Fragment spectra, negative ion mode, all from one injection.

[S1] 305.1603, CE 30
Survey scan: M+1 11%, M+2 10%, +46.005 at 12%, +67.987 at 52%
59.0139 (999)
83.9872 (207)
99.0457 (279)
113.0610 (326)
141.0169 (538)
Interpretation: Ion formula probably C14H25O7-. Observed at 6.8 min.
Peak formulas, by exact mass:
m/z 59.0139 C2H3O2-
m/z 99.0457 C5H7O2-
m/z 113.0610 C6H9O2-

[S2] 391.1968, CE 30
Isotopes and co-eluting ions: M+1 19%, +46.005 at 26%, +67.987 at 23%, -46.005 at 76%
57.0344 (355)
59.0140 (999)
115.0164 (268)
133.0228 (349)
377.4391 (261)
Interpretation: Ion formula probably C18H31O9-. Observed at 6.7 min.
Peak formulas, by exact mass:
m/z 57.0344 C3H5O-
m/z 59.0140 C2H3O2-

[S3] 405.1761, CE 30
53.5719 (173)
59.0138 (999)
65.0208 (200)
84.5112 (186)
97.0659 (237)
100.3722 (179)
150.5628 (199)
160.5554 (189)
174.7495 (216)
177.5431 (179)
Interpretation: Ion formula probably C18H29O10-. Much of the strong signal is not assigned to this ion. The spectrum may be mixed. Observed at 6.8 min.

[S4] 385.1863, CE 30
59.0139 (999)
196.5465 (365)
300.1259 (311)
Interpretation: Ion formula probably C19H29O8-. This scan alone may not settle the call. The spectrum may be mixed. Observed at 6.7 min.
Peak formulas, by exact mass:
m/z 59.0139 C2H3O2-

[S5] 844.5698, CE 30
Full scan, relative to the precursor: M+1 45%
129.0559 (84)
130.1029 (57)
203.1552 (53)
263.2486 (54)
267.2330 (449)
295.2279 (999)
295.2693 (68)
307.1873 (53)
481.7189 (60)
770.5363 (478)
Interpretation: Ion C45H83NO11P-, likely [M+CH3COO]- of C43H80NO9P; structure open. Likely class: Glycerophospholipids. Observed at 6.8 min.
Peak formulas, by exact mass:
m/z 129.0559 C6H9O3-
m/z 267.2330 C17H31O2-
m/z 295.2279 C18H31O3-

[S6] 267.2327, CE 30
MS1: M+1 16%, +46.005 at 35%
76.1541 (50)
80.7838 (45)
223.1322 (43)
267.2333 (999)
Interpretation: Ion formula probably C17H31O2-. Another ion of the same compound would help confirm this. Observed at 6.8 min.

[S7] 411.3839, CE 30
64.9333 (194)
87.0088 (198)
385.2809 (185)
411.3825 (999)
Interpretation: Ion formula probably C26H51O3-. This scan alone may not settle the call. The spectrum may be mixed. Observed at 6.7 min.

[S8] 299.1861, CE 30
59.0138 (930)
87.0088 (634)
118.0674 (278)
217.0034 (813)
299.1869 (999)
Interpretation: Ion formula probably C16H27O5-. The spectrum may be mixed. Observed at 6.7 min.
Peak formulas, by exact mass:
m/z 59.0138 C2H3O2-
m/z 87.0088 C3H3O3-
m/z 299.1869 precursor

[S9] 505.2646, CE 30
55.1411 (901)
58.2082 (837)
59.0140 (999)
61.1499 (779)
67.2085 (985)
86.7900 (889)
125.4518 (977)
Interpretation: The ion is C24H41O11-. Another ion of the same compound would help confirm this. Much of the strong signal is not assigned to this ion. The spectrum may be mixed. Observed at 6.7 min.

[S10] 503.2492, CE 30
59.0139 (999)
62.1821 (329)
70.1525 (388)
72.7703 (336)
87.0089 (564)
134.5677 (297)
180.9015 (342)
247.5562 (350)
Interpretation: Ion formula probably C24H39O11-. Another ion of the same compound would help confirm this. Much of the strong signal is not assigned to this ion. The spectrum may be mixed. Observed at 6.7 min.

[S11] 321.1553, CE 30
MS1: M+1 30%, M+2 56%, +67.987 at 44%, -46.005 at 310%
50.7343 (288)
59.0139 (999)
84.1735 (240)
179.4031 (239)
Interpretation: Ion formula probably C14H25O8-. This scan alone may not settle the call. Observed at 6.7 min.
Peak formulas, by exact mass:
m/z 59.0139 C2H3O2-

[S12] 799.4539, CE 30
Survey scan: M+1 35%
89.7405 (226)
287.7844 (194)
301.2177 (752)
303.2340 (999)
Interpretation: Ion C45H68O10P-, likely [M-H]- of C45H69O10P; structure open. Observed at 6.7 min.

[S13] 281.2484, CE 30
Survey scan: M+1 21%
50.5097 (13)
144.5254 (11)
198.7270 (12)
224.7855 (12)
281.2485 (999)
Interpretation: The ion is C18H33O2-. This scan alone may not settle the call. Observed at 6.8 min.

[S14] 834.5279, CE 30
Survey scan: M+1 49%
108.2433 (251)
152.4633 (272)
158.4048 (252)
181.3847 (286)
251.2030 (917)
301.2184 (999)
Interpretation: The ion is C46H77NO10P-. This scan alone may not settle the call. Observed at 6.8 min.

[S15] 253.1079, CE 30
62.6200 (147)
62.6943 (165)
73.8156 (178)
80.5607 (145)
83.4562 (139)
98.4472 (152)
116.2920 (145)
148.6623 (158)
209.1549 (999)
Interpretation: Ion formula probably C13H17O5-. Another ion of the same compound would help confirm this. Much of the strong signal is not assigned to this ion. The spectrum may be mixed. Observed at 6.8 min.

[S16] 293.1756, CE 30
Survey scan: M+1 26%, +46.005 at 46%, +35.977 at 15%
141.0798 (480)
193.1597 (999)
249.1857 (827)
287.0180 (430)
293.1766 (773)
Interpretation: Ion C17H25O4-, likely [M-H]- of C17H26O4; structure open. Observed at 6.7 min.
Peak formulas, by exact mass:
m/z 193.1597 C13H21O-
m/z 249.1857 C16H25O2- loss of CO2
m/z 293.1766 precursor

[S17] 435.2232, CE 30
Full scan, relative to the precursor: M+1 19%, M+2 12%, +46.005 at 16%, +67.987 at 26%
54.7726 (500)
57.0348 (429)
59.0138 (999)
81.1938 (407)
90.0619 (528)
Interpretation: The ion is C20H35O10-. This scan alone may not settle the call. Much of the strong signal is not assigned to this ion. Observed at 6.7 min.

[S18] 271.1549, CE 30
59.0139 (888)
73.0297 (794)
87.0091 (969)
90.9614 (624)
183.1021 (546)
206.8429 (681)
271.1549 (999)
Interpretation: Ion formula probably C14H23O5-. The spectrum may be mixed. Observed at 6.7 min.
Peak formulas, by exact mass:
m/z 59.0139 C2H3O2-
m/z 73.0297 C3H5O2-
m/z 87.0091 C3H3O3-
m/z 183.1021 C10H15O3- loss of C4H8O2
m/z 271.1549 precursor

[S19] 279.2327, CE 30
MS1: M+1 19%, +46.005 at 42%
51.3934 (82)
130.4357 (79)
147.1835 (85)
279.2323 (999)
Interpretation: The ion is C18H31O2-. May be an in-source fragment. Observed at 6.7 min.

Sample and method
Sample origin: Caenorhabditis elegans
Acquired on: Thermo Orbitrap ID-X Tribrid
Genotype: wild type
Method: negative mode lipidomics, C18
Medium: NGM plates with OP50, 51 mM NaCl
Time: day 1 adult
Material: whole worms (day 1 adults)
This injection: sample source: C.Elegans tissue
Study: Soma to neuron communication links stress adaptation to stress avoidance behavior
